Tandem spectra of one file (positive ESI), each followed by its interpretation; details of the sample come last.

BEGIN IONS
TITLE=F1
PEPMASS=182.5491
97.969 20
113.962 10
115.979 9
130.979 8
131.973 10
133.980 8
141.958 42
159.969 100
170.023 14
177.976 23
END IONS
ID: Likely inorganic or metal-containing ion. Observed at 0.6 min.

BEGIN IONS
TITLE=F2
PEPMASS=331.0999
91.053 7
105.034 37 C7H5O+
149.060 19 C9H9O2+
177.060 10
191.067 12 C9H12NaO3+
203.072 13
297.059 14
311.080 7
311.115 22
331.101 100 C12H20NaO9+ precursor
END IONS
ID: Likely formula C12H20O9 ([M+Na]+, ion C12H20NaO9+). Another ion of the same compound would help confirm this. Observed at 1.4 min.

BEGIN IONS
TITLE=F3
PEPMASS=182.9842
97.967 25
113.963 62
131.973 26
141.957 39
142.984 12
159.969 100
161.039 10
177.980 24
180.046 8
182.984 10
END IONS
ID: Likely inorganic or metal-containing ion. Observed at 0.5 min.

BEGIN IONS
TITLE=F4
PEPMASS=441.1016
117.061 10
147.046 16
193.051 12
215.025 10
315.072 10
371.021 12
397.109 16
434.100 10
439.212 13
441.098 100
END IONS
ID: Tentative composition C17H22NaO12+. A better scan would help confirm this. Observed at 1.5 min.

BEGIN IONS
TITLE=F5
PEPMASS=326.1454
85.028 9 C4H5O2+
105.018 14 C3H5O4+
117.094 15
127.039 11 C6H7O3+
145.046 11
162.055 100 C9H8NO2+
163.061 10
231.043 8
241.042 8
249.062 12 C9H13O8+
END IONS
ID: Tentative composition C12H24NO9+. A better scan would help confirm this. Observed at 1.4 min.

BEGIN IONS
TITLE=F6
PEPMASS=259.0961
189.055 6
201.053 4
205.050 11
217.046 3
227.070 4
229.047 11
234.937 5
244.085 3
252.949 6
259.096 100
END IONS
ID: Tentative composition C15H15O4+. Observed at 1.1 min.

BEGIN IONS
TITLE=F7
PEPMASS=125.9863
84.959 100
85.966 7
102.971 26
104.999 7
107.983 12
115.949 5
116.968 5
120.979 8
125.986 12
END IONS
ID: Likely calcium adduct ion: CaC3H4NO2+. Observed at 1.0 min.

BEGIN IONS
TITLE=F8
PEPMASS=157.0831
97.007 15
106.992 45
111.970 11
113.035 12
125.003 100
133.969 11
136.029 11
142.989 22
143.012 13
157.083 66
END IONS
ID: Composition C6H14NaO3+; not identified further. Another ion of the same compound would help confirm this. Some main peaks are unassigned, so the spectrum may be mixed. Observed at 1.3 min.

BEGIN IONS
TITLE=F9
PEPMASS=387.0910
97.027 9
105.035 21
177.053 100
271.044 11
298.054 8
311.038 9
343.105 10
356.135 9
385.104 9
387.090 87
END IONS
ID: Composition C16H19O11+; not identified further. A better scan would help confirm this. Some main peaks are unassigned, so the spectrum may be mixed. Observed at 1.4 min.

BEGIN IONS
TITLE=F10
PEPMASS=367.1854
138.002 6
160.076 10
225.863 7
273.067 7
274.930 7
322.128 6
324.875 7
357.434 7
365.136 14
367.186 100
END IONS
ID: Composition C18H27N2O6+; not identified further. A better scan would help confirm this. Observed at 0.7 min.

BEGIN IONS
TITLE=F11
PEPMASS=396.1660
119.071 11 C5H11O3+
147.043 11 C9H7O2+
189.076 7 C8H13O5+
190.087 25 C11H12NO2+
216.100 18 C13H14NO2+
234.113 100 C13H16NO3+
235.115 25
257.038 8
266.985 4
396.166 72 C19H26NO8+ precursor
END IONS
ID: Likely formula C19H25NO8 ([M+H]+, ion C19H26NO8+). Observed at 1.3 min.
Ranked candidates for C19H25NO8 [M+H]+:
CC(O)Cc1cc(=O)c2cc(OC3OC(CO)C(O)C(O)C3O)ccc2n1C (in silico), p=12%
not listed, p=88%

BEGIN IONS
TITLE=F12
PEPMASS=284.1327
85.029 42 C4H5O2+
127.041 26
145.022 18
145.050 81 C6H9O4+
152.053 45
158.995 15
163.060 100 C6H11O5+
175.037 19
179.020 15
267.108 19 C10H19O8+
END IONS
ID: Composition C10H22NO8+; not identified further. A better scan would help confirm this. Observed at 0.6 min.

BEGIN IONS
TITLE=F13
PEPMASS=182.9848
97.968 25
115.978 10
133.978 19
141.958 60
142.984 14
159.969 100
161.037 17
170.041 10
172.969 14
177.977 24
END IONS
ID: Likely inorganic or metal-containing ion. A better scan would help confirm this. Observed at 1.1 min.

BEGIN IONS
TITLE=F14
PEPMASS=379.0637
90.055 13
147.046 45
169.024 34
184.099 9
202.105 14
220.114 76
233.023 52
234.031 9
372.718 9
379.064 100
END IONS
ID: Tentative composition C15H16NaO10+. A better scan would help confirm this. Observed at 1.3 min.

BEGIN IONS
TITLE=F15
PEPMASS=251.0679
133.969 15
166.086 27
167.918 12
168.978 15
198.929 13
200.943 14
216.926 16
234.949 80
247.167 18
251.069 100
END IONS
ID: Composition C14H12NaO3+; not identified further. Another ion of the same compound would help confirm this. Some main peaks are unassigned, so the spectrum may be mixed. Observed at 1.0 min.

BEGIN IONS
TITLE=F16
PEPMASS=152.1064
93.065 4
121.064 100 C8H9O+
130.017 4
135.065 6
152.107 91 C9H14NO+ precursor
END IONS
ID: Composition C9H14NO+; not identified further. A better scan would help confirm this. Observed at 0.5 min.

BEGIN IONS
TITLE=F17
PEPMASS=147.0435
78.991 3
84.958 4
92.056 3
97.029 4 C5H5O2+
104.029 3
118.065 3
119.050 37 C8H7O+
124.032 8
145.053 3
147.043 100 C9H7O2+ precursor
END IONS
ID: Tentative composition C9H7O2+. Observed at 1.3 min.

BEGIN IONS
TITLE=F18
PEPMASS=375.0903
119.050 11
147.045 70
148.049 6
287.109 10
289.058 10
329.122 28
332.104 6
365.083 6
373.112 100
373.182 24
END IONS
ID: Tentative composition C13H20NaO11+. A better scan would help confirm this. Observed at 1.3 min.

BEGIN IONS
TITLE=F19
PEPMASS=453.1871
147.027 15 C5H7O5+
147.045 29 C9H7O2+
160.074 26
164.159 9
177.051 14 C5H9N2O5+
229.088 17
307.080 8 C15H15O7+
307.986 8
355.085 8
453.187 100 C21H29N2O9+ precursor
END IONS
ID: Likely formula C21H28N2O9 ([M+H]+, ion C21H29N2O9+). A better scan would help confirm this. Observed at 1.3 min.
Ranked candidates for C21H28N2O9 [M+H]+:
CN(C)CCc1c[nH]c2ccc(OC3OC(COC(=O)CC(=O)O)C(O)C(O)C3O)cc12 (in silico), p=10%
CN(C)CCc1c[nH]c2cccc(OC3OC(COC(=O)CC(=O)O)C(O)C(O)C3O)c12 (in silico), p=5%
not listed, p=85%

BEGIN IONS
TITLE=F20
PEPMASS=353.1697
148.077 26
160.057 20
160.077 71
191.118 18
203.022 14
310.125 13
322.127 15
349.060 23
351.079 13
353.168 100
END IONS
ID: Composition C17H25N2O6+; not identified further. A better scan would help confirm this. Observed at 0.6 min.

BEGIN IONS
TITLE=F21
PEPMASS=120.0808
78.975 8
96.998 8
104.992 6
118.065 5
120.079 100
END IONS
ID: Tentative composition C8H10N+. Observed at 0.7 min.

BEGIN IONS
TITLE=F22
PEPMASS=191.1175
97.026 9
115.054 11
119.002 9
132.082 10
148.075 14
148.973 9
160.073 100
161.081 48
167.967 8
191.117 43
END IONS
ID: Composition C11H15N2O+; not identified further. A better scan would help confirm this. Some main peaks are unassigned, so the spectrum may be mixed. Observed at 0.8 min.

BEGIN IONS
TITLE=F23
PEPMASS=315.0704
95.050 10 C6H7O+
105.034 100 C7H5O+
121.028 7 C7H5O2+
123.046 13
149.033 8
149.061 36
165.040 11 C5H9O6+
280.049 7
294.915 8
297.062 19 C13H13O8+
END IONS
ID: Tentatively 2-benzoyloxy-3,4,5-trihydroxyhexanedioic acid, O=C(OC(C(=O)O)C(O)C(O)C(O)C(=O)O)c1ccccc1 (C13H14O9, [M+H]+). A better scan would help confirm this. Observed at 1.1 min.
Ranked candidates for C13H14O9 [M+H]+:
2-benzoyloxy-3,4,5-trihydroxyhexanedioic acid, O=C(OC(C(=O)O)C(O)C(O)C(O)C(=O)O)c1ccccc1, p=59%
not listed, p=41%

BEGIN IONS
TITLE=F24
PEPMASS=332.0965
105.012 18
105.032 100 C7H5O+
123.045 37 C7H7O2+
141.063 14
149.059 47 C9H9O2+
155.905 15
242.162 15
269.061 31
297.057 24
314.091 15
END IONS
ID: Likely formula C13H14O9 ([M+NH4]+, ion C13H18NO9+). A better scan would help confirm this. Observed at 1.2 min.
Ranked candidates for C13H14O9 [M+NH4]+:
2-benzoyloxy-3,4,5-trihydroxyhexanedioic acid, O=C(OC(C(=O)O)C(O)C(O)C(O)C(=O)O)c1ccccc1, p=45%
O=C(OC(C(O)C(=O)O)C(O)C(O)C(=O)O)c1ccccc1 (in silico), p=4%
not listed, p=51%

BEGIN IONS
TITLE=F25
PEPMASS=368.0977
132.043 6 C8H6NO+
169.122 5
177.040 4 C6H9O6+
178.050 24 C9H8NO3+
206.046 100 C10H8NO4+
207.051 7
249.058 5
368.100 12 C16H18NO9+ precursor
END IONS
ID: Tentative composition C16H18NO9+. Observed at 1.3 min.

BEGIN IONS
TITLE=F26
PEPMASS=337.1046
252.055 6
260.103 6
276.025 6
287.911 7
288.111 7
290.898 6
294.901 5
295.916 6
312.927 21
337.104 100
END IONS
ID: Tentative composition C18H18NaO5+. Another ion of the same compound would help confirm this. Observed at 1.0 min.

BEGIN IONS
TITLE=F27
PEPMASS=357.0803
119.050 12 C8H7O+ from *C=Cc1ccc(O)cc1
127.037 6
147.044 100 C9H7O2+ coumaroyl acylium
148.047 12
183.034 5
212.092 5
227.078 4
END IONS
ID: Likely Coumaroyl + C6H9O8, O=C(C=Cc1ccc(O)cc1)OC(C(=O)O)C(O)C(O)C(O)C(=O)O (C15H16O10, [M+H]+). A better scan would help confirm this. Observed at 1.3 min.
Ranked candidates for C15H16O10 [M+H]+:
Coumaroyl + C6H9O8, O=C(C=Cc1ccc(O)cc1)OC(C(=O)O)C(O)C(O)C(O)C(=O)O, p=75%
not listed, p=25%

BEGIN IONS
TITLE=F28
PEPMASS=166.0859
84.960 13
102.968 5
120.056 6
120.080 95 C8H10N+ phenylalanine immonium
121.083 12
125.987 8
143.995 12
150.090 5
162.007 7
166.086 100 C9H12NO2+ precursor
END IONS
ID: Best structure, with high confidence: Phenylalanine, NC(Cc1ccccc1)C(=O)O (C9H11NO2, [M+H]+). Class: Carboxylic acids and derivatives. A better scan would help confirm this. Observed at 0.7 min.
Ranked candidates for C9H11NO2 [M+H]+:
Phenylalanine, NC(Cc1ccccc1)C(=O)O, p=91%
not listed, p=9%

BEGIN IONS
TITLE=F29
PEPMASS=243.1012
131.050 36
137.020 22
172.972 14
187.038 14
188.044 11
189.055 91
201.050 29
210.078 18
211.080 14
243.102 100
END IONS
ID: Tentative composition C15H15O3+. Observed at 1.0 min.

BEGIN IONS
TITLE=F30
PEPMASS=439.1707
119.048 7 C8H7O+
148.076 17 C9H10NO+
160.074 48 C10H10NO+
191.119 8 C11H15N2O+
202.090 6
203.022 6
219.100 6 C13H15O3+
309.036 7 C12H9N2O8+
391.053 10
439.172 100
END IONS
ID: Likely formula C20H26N2O9 ([M+H]+, ion C20H27N2O9+). A better scan would help confirm this. Observed at 1.3 min.
Ranked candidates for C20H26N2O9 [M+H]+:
CNCCc1c[nH]c2ccc(OC3OC(COC(=O)CC(=O)O)C(O)C(O)C3O)cc12 (in silico), p=16%
not listed, p=84%

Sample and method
Organism or sample type: Citrus sinensis
Instrument: maXis 4G
Study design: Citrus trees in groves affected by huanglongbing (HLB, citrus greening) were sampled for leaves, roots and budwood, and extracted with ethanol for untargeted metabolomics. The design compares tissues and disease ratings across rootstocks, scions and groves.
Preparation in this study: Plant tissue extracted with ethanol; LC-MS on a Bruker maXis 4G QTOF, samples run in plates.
Run details: material: Roots; health: Survivor; genotype: rootstock: Sour Orange; hlb disease rating: 1.5; strain: Parson Brown
Project: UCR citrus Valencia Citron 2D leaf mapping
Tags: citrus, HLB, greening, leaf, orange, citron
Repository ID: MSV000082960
